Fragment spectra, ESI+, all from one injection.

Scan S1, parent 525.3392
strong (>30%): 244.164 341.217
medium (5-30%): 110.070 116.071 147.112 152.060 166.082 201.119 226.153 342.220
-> Low-mass fragments fit 147.112 C6H15N2O2+, 116.071 C5H10NO2+. Retention time: 50 s.

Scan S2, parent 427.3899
strong (>30%): 324.325 [C21H42NO+]
medium (5-30%): 148.902 156.878 172.095 194.883 201.096 283.029 283.126 325.334 326.331
-> Tentative composition C25H51N2O3+. Retention time: 445 s.
Possible structures for C25H50N2O3 [M+H]+ (probability): carboxymethyl-dimethyl-[3-(octadecanoylamino)propyl]azanium, CCCCCCCCCCCCCCCCCC(=O)NCCC[N+](C)(C)CC(=O)[O-]: 38%; CC(C)CCCCCCCCCCCCCCC(=O)NCCC[N+](C)(C)CC(=O)[O-]: 5%; not listed: 57%

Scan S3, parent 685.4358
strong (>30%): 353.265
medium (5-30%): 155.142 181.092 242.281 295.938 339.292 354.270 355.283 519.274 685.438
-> Tentative composition C42H63NaO4P+. This ion alone may not settle the call. Retention time: 509 s.

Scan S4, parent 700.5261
strong (>30%): 283.264 [C18H35O2+] 325.273 [C20H37O3+]
medium (5-30%): 133.105 219.098 251.238 [C17H31O+] 326.271 329.838 367.344 429.148 629.408
-> Probably PA O-36:4, C39H71O7P, as [M+NH4]+. Retention time: 523 s.

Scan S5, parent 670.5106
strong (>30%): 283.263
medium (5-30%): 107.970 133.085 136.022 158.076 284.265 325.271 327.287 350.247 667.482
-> Not annotated. Retention time: 526 s.

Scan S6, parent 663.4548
strong (>30%): 495.267 [C30H40O4P+] 551.328 [C34H48O4P+] 607.389 [C38H56O4P+]
medium (5-30%): 107.964 175.133 439.201 [C26H32O4P+] 496.269 552.330 552.389 553.322
-> C42H64O4P+; most likely C42H63O4P as [M+H]+. No structure assigned. Retention time: 536 s.
Possible structures for C42H63O4P [M+H]+ (probability): Tris(2,4-di-tert-butylphenyl)phosphate, CC(C)(C)c1ccc(OP(=O)(Oc2ccc(C(C)(C)C)cc2C(C)(C)C)Oc2ccc(C(C)(C)C)cc2C(C)(C)C)c(C(C)(C)C)c1: 21%; tris(2,6-ditert-butylphenyl) phosphate, CC(C)(C)c1cccc(C(C)(C)C)c1OP(=O)(Oc1c(C(C)(C)C)cccc1C(C)(C)C)Oc1c(C(C)(C)C)cccc1C(C)(C)C: 5%; tris(2,5-ditert-butylphenyl) phosphate, CC(C)(C)c1ccc(C(C)(C)C)c(OP(=O)(Oc2cc(C(C)(C)C)ccc2C(C)(C)C)Oc2cc(C(C)(C)C)ccc2C(C)(C)C)c1: 3%; not listed: 71%

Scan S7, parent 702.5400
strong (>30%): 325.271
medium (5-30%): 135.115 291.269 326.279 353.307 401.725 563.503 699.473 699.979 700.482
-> No confident match or formula. Retention time: 552 s.

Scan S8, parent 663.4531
strong (>30%): 439.208 495.266 [C30H40O4P+] 551.327 [C34H48O4P+] 552.331 607.396 608.392
medium (5-30%): 496.263 497.272 661.557 663.461
-> [M+H]+ of C42H63O4P; best candidate, uncertain: Tris(2,4-di-tert-butylphenyl)phosphate, CC(C)(C)c1ccc(OP(=O)(Oc2ccc(C(C)(C)C)cc2C(C)(C)C)Oc2ccc(C(C)(C)C)cc2C(C)(C)C)c(C(C)(C)C)c1. Likely class: Organic phosphoric acids and derivatives. Retention time: 568 s.
Possible structures for C42H63O4P [M+H]+ (probability): Tris(2,4-di-tert-butylphenyl)phosphate, CC(C)(C)c1ccc(OP(=O)(Oc2ccc(C(C)(C)C)cc2C(C)(C)C)Oc2ccc(C(C)(C)C)cc2C(C)(C)C)c(C(C)(C)C)c1: 60%; not listed: 40%

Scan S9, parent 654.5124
strong (>30%): 311.293 [C20H39O2+]
medium (5-30%): 109.105 123.843 159.039 177.115 189.205 205.056 284.257 [C17H34NO2+] 312.294 313.280
-> C34H72NO10+; most likely C34H68O10 as [M+NH4]+. No structure assigned. Retention time: 572 s.
Possible structures for C34H68O10 [M+NH4]+ (probability): CCCCCCCCCCCCCCCCCC(=O)OCCOCCOCCOCCOCCOCCOCCOCCO: 48%; CC(C)CCCCCCCCCCCCCCC(=O)OCCOCCOCCOCCOCCOCCOCCOCCO: 5%; not listed: 47%

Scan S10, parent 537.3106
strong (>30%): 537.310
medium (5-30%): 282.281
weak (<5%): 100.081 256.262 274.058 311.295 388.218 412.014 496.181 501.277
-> Tentative composition C31H47NaO4P+. This ion alone may not settle the call. Retention time: 575 s.

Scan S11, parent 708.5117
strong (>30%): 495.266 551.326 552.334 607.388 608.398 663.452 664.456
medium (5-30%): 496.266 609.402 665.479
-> Losses from the precursor: C2H7N to 663.452. Ranked ion formulas (unconfirmed): C37H76NO7P2+ 0.09. Retention time: 577 s.

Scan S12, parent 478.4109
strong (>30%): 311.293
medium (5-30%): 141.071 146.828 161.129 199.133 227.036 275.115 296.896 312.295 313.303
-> C26H56NO6+; most likely C26H52O6 as [M+NH4]+. No structure assigned. Some main peaks are unassigned, so the spectrum may be mixed. Retention time: 580 s.

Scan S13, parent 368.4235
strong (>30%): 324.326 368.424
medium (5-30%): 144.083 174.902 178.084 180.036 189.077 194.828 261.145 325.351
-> Tentative composition C25H54N+. This scan alone may not settle the call. Some main peaks are unassigned, so the spectrum may be mixed. Retention time: 583 s.

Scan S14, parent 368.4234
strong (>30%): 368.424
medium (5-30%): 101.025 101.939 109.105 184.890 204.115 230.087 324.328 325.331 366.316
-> Tentative composition C25H54N+. This scan alone may not settle the call. Retention time: 616 s.

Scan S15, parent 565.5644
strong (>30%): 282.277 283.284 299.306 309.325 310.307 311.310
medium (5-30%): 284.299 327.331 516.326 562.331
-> Ion formula C36H73N2O2+; adduct and structure open. This scan alone may not settle the call. Some main peaks are unassigned, so the spectrum may be mixed. Retention time: 617 s.

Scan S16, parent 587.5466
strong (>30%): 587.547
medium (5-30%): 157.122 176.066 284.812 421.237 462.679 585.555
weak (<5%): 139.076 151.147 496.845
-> Tentative composition C36H72N2NaO2+. This ion alone may not settle the call. Retention time: 621 s.

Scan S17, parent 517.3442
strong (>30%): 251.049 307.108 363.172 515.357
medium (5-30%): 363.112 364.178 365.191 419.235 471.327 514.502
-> Ion formula C31H50O4P+; adduct and structure open. This scan alone may not settle the call. Some main peaks are unassigned, so the spectrum may be mixed. Retention time: 624 s.

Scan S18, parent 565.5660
strong (>30%): 282.277 [C18H36NO+] 310.309 [C20H40NO+]
medium (5-30%): 281.292 [C18H37N2+] 283.283 299.309 309.326 [C20H41N2+] 311.312 327.337 [C20H43N2O+] 363.167 563.335
-> Tentative composition C36H73N2O2+. Retention time: 625 s.
Possible structures for C36H72N2O2 [M+H]+ (probability): N-[2-(hexadecanoylamino)ethyl]octadecanamide, CCCCCCCCCCCCCCCCCC(=O)NCCNC(=O)CCCCCCCCCCCCCCC: 37%; N-[4-(hexadecanoylamino)butyl]hexadecanamide, CCCCCCCCCCCCCCCC(=O)NCCCCNC(=O)CCCCCCCCCCCCCCC: 5%; not listed: 58%

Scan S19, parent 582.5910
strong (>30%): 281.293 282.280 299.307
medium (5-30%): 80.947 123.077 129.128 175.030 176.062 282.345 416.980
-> Tentative composition C36H76N3O2+. This ion alone may not settle the call. Retention time: 633 s.

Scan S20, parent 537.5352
strong (>30%): 282.279 [C18H36NO+]
medium (5-30%): 256.261 [C16H34NO+] 281.295 [C18H37N2+] 283.281 299.307 [C18H39N2O+] 300.310
weak (<5%): 156.040 282.322 318.792 325.060
-> C34H69N2O2+; most likely C34H68N2O2 as [M+H]+. No structure assigned. This scan alone may not settle the call. Retention time: 634 s.
Possible structures for C34H68N2O2 [M+H]+ (probability): N-[2-(hexadecanoylamino)ethyl]hexadecanamide, CCCCCCCCCCCCCCCC(=O)NCCNC(=O)CCCCCCCCCCCCCCC: 28%; 2-hexyl-N-[2-(2-hexyldecanoylamino)ethyl]decanamide, CCCCCCCCC(CCCCCC)C(=O)NCCNC(=O)C(CCCCCC)CCCCCCCC: 3%; not listed: 69%

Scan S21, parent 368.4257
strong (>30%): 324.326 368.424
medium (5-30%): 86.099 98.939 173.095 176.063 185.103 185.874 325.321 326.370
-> Ion formula C25H54N+; adduct and structure open. This scan alone may not settle the call. Some main peaks are unassigned, so the spectrum may be mixed. Retention time: 647 s.

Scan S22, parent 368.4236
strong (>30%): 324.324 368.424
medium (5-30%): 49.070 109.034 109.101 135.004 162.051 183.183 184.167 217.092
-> Tentative composition C25H54N+. This scan alone may not settle the call. Retention time: 678 s.

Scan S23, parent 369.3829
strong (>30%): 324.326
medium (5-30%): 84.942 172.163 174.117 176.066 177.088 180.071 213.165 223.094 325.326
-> Tentative composition C23H49N2O+. Retention time: 680 s.

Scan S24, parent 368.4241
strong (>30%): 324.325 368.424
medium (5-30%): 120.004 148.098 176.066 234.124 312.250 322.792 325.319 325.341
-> Tentative composition C25H54N+. This scan alone may not settle the call. Retention time: 696 s.

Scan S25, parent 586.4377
strong (>30%): 474.312 [C28H45NO3P+] 530.371 [C32H53NO3P+]
medium (5-30%): 176.067 362.186 [C20H29NO3P+] 418.250 [C24H37NO3P+] 419.251 475.317 531.377 532.382 586.436 [C36H61NO3P+ precursor]
-> C36H61NO3P+; most likely C36H60NO3P as [M+H]+. No structure assigned. Likely class: Benzene and substituted derivatives. This scan alone may not settle the call. Retention time: 708 s.
Possible structures for C36H60NO3P [M+H]+ (probability): CCCCN(CCCC)P(=O)(Oc1ccc(C(C)(C)C)cc1C(C)(C)C)Oc1ccc(C(C)(C)C)cc1C(C)(C)C (in silico): 9%; CC(C)(C)c1cc(C(C)(C)C)c(OP(N)(=O)Oc2c(C(C)(C)C)cc(C(C)(C)C)cc2C(C)(C)C)c(C(C)(C)C)c1 (in silico): 3%; not listed: 88%

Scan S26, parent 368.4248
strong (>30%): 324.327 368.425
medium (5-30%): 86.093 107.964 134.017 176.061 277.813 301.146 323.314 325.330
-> Tentative composition C25H54N+. This scan alone may not settle the call. Some main peaks are unassigned, so the spectrum may be mixed. Retention time: 710 s.

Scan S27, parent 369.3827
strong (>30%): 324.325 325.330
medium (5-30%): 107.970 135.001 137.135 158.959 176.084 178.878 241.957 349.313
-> Tentative composition C23H49N2O+. Retention time: 711 s.

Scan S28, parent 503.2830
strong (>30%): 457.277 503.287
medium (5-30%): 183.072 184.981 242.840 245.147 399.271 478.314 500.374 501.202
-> Losses from the precursor: CH2O2 to 457.277. Retention time: 732 s.

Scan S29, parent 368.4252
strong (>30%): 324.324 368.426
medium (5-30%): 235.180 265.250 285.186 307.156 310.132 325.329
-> Tentative composition C25H54N+. Some main peaks are unassigned, so the spectrum may be mixed. Retention time: 772 s.

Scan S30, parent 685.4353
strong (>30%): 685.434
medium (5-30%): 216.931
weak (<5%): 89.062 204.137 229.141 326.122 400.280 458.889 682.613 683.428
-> Ion formula C42H63NaO4P+; adduct and structure open. This ion alone may not settle the call. Retention time: 774 s.

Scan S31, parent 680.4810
strong (>30%): 495.267 [C30H40O4P+] 551.328 [C34H48O4P+] 552.334 607.391 [C38H56O4P+] 663.453 [C42H64O4P+] 664.463
medium (5-30%): 496.268 608.395 677.407 678.413
-> Likely Tris(2,4-di-tert-butylphenyl)phosphate, CC(C)(C)c1ccc(OP(=O)(Oc2ccc(C(C)(C)C)cc2C(C)(C)C)Oc2ccc(C(C)(C)C)cc2C(C)(C)C)c(C(C)(C)C)c1 or a close isomer (C42H63O4P, [M+NH4]+). Retention time: 776 s.
Possible structures for C42H63O4P [M+NH4]+ (probability): Tris(2,4-di-tert-butylphenyl)phosphate, CC(C)(C)c1ccc(OP(=O)(Oc2ccc(C(C)(C)C)cc2C(C)(C)C)Oc2ccc(C(C)(C)C)cc2C(C)(C)C)c(C(C)(C)C)c1: 42%; not listed: 58%

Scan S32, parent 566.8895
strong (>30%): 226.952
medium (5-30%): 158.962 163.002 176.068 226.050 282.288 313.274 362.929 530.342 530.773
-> Reads as inorganic or metal-containing ion. This scan alone may not settle the call. Retention time: 790 s.

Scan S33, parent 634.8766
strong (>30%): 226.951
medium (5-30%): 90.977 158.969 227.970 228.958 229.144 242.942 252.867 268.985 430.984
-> Reads as inorganic or metal-containing ion. This scan alone may not settle the call. Retention time: 790 s.

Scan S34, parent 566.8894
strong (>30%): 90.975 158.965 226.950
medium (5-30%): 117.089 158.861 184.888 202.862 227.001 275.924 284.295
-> Reads as inorganic or metal-containing ion. This scan alone may not settle the call. Retention time: 791 s.

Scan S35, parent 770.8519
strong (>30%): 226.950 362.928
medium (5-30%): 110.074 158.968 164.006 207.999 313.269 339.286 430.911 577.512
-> Likely salt cluster ion: C11H7O18F6Na10+. This scan alone may not settle the call. Retention time: 792 s.

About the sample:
Species named by the depositors: Homo sapiens
MS platform: maXis
Preparation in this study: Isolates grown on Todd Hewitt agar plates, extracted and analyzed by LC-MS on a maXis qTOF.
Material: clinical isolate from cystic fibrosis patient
Medium: Todd Hewitt agar
Study: CF Strains Todd Hewitt Agar
